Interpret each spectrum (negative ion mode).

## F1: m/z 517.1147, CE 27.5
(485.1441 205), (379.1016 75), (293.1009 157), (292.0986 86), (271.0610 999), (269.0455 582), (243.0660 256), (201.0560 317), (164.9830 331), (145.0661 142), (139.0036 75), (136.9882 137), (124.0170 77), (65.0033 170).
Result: Ion formula probably C28H21O10-.
Peaks: 65.0033 C4HO- | 145.0661 C10H9O- | 201.0560 C12H9O3- | 243.0660 C14H11O4- | 269.0455 C15H9O5- | 271.0610 C15H11O5-

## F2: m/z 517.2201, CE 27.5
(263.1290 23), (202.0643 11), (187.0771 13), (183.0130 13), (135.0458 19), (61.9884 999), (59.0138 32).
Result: Tentative formulas, best first: C27H37N2O4S2- 0.73; C26H33N2O9- 0.16. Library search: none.

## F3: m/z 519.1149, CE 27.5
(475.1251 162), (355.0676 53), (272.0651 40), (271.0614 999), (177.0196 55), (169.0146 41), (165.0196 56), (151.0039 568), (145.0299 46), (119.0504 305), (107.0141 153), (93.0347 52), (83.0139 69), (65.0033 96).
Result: Tentatively O=C(O)CC(=O)OCC1OC(Oc2cc(O)c3c(c2)OC(c2ccc(O)cc2)CC3=O)C(O)C(O)C1O or a related isomer (C24H24O13, [M-H]-). Likely class: Flavonoids.
Peaks: 65.0033 C4HO- | 83.0139 C4H3O2- | 93.0347 C6H5O- | 119.0504 C8H7O- | 145.0299 C9H5O2- | 165.0196 C8H5O4- | 169.0146 C7H5O5- | 177.0196 C9H5O4- | 271.0614 C15H11O5- | 355.0676 C15H15O10- | 475.1251 C23H23O11-
Candidates for C24H24O13 [M-H]-, with the chance of each: O=C(O)CC(=O)OCC1OC(Oc2cc(O)c3c(c2)OC(c2ccc(O)cc2)CC3=O)C(O)C(O)C1O (0.35) | something else (0.65)

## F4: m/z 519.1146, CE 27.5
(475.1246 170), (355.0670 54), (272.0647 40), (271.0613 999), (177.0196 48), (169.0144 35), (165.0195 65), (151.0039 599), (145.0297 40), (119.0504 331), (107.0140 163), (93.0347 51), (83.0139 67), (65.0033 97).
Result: Tentatively O=C(O)CC(=O)OCC1OC(Oc2cc(O)c3c(c2)OC(c2ccc(O)cc2)CC3=O)C(O)C(O)C1O or a related isomer (C24H24O13, [M-H]-). Likely class: Flavonoids.
Peaks: 65.0033 C4HO- | 83.0139 C4H3O2- | 93.0347 C6H5O- | 119.0504 C8H7O- | 145.0297 C9H5O2- | 165.0195 C8H5O4- | 177.0196 C9H5O4- | 271.0613 C15H11O5- | 355.0670 C15H15O10- | 475.1246 C23H23O11-
Candidates for C24H24O13 [M-H]-, with the chance of each: O=C(O)CC(=O)OCC1OC(Oc2cc(O)c3c(c2)OC(c2ccc(O)cc2)CC3=O)C(O)C(O)C1O (0.35) | something else (0.65)

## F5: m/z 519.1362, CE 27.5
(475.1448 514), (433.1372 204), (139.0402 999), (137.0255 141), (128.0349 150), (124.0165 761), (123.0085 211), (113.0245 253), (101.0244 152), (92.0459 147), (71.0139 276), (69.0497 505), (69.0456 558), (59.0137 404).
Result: Ion formula probably C21H27O15-.
Peaks: 59.0137 C2H3O2- | 71.0139 C3H3O2- | 101.0244 C4H5O3- | 113.0245 C5H5O3- | 124.0165 C6H4O3-• | 137.0255 C7H5O3- | 139.0402 C7H7O3- | 433.1372 C18H25O12- | 475.1448 C20H27O13-

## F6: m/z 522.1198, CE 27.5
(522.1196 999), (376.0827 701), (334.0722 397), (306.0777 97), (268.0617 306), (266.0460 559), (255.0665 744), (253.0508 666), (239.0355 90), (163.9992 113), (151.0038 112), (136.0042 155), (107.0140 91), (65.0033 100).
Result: Tentative formulas, best first: C30H20NO8- 0.87. If right, neutral C30H21NO8, [M-H]-. Assuming C30H20NO8-: assigned ions: 376.0827 C21H14NO6-, 334.0722 C19H12NO5-, 306.0777 C18H12NO4-, 268.0617 C15H10NO4-, 266.0460 C15H8NO4-, 255.0665 C15H11O4-, 253.0508 C15H9O4-, 65.0033 C4HO-. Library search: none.

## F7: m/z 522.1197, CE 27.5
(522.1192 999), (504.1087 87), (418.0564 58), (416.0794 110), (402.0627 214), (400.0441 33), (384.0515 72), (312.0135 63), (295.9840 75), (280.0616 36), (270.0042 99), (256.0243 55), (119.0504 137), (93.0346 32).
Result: Neutral losses: H2O to 504.1087. Fragments with one fitting formula: 93.0346 C6H5O-. Formula: undetermined. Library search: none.

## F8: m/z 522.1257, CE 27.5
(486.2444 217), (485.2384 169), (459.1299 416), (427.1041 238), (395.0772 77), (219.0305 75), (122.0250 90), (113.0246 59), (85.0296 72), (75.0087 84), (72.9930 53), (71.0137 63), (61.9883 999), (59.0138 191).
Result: Tentative formulas, best first: C23H24NO13- 0.90. Assuming C23H24NO13-: fragments: 427.1041 C22H19O9-, 395.0772 C21H15O8-, 219.0305 C11H7O5-, 122.0250 C6H4NO2-, 113.0246 C5H5O3-, 85.0296 C4H5O2-, 75.0087 C2H3O3-, 72.9930 C2HO3-, 71.0137 C3H3O2-, 59.0138 C2H3O2-. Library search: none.

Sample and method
Organism listed for the study: Scutellaria barbata
Mass spectrometer: Q Exactive
Project: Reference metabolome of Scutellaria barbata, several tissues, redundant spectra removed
